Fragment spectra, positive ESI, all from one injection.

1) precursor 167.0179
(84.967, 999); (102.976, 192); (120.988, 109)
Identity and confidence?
Likely inorganic or metal-containing ion. Eluted at 1.7 min.

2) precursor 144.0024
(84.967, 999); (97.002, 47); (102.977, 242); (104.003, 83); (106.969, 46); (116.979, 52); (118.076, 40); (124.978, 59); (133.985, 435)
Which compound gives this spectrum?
Likely inorganic or metal-containing ion. Eluted at 1.7 min.

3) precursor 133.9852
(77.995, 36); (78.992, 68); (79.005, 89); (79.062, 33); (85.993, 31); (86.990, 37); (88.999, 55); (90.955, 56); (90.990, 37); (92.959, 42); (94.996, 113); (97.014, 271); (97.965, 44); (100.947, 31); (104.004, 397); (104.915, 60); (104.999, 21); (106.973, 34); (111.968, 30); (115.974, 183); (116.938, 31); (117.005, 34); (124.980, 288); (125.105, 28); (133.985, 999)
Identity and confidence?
Likely inorganic or metal-containing ion. A better scan would help confirm this. Eluted at 1.7 min.

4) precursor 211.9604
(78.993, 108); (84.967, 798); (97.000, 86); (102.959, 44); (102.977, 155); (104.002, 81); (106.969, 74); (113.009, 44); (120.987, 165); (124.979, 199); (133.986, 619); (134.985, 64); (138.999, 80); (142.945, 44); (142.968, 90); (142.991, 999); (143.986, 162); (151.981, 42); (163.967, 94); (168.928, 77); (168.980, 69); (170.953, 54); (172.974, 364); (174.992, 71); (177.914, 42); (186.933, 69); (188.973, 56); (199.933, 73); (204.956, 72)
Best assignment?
Likely inorganic or metal-containing ion. Eluted at 1.7 min.

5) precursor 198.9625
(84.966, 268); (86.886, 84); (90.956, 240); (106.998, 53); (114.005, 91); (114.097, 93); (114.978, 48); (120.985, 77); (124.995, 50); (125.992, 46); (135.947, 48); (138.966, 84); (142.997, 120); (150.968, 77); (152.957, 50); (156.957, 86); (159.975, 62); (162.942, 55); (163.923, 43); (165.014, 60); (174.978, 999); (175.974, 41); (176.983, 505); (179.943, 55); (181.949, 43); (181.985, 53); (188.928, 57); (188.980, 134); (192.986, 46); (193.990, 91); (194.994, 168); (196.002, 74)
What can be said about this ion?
Likely inorganic or metal-containing ion. A better scan would help confirm this. Eluted at 1.7 min.

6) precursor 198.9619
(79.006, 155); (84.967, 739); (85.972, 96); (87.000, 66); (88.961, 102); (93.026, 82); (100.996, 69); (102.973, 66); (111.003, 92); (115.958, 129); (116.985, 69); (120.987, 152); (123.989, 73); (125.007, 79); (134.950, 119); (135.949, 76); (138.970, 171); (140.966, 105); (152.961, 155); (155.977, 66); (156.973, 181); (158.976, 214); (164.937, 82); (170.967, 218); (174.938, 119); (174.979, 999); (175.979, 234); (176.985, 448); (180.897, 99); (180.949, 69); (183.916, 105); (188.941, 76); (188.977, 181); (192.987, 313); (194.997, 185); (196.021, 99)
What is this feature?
Likely inorganic or metal-containing ion. A better scan would help confirm this. Eluted at 1.7 min.

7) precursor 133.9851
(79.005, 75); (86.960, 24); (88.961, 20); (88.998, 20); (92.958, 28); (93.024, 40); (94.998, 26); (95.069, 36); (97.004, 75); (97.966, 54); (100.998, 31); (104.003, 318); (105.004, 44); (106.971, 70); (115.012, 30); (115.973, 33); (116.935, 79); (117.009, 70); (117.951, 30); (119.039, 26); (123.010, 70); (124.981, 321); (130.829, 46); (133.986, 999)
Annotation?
Likely inorganic or metal-containing ion. A better scan would help confirm this. Eluted at 1.7 min.

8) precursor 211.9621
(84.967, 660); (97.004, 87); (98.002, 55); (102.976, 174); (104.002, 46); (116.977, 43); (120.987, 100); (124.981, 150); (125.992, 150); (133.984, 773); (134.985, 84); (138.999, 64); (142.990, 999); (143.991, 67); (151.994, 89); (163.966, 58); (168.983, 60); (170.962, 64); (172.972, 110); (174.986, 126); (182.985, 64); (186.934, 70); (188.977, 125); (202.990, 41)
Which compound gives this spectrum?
Likely inorganic or metal-containing ion. Eluted at 1.7 min.

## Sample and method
Source: Mus musculus
Mass spectrometer: impact
Extract: organic (dichloromethane:methanol 3:1)
Time: 8 weeks post-infection
Material: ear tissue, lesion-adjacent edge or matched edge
Treatment: Leishmania major infection
Study: Leishmania major ear infection Apr 2017
Keywords: cutaneous leishmaniasis, ear
